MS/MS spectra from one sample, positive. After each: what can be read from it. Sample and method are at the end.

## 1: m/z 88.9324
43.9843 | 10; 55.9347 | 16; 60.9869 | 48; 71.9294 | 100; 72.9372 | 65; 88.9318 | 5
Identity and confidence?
Likely inorganic or metal-containing ion.

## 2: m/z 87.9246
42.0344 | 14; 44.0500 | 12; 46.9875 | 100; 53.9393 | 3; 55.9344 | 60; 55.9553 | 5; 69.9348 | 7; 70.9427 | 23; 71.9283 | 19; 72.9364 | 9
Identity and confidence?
Likely inorganic or metal-containing ion.

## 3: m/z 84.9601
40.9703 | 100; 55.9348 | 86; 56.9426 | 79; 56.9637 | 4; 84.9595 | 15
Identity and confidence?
Likely inorganic or metal-containing ion.

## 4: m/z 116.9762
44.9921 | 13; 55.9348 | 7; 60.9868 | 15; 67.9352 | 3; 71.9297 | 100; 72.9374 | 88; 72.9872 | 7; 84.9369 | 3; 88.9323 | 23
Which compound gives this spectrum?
Likely inorganic or metal-containing ion.

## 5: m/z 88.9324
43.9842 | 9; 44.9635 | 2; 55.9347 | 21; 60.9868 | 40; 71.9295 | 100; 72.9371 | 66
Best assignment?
Likely inorganic or metal-containing ion.

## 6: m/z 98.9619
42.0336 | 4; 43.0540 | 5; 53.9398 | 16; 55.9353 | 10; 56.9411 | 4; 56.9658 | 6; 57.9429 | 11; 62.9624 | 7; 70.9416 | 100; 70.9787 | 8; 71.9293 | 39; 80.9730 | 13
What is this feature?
Likely inorganic or metal-containing ion.

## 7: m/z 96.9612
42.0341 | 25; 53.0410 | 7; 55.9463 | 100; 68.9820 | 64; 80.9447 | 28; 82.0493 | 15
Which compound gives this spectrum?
Likely inorganic or metal-containing ion.

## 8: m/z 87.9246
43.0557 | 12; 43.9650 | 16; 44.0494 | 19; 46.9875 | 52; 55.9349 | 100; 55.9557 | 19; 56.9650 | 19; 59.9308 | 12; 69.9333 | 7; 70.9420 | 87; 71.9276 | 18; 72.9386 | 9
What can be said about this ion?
Likely inorganic or metal-containing ion.

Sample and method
Species: Homo sapiens
Acquired on: 6545 Q-TOF LC/MS
Sample: dose: 20 uL injection
Project: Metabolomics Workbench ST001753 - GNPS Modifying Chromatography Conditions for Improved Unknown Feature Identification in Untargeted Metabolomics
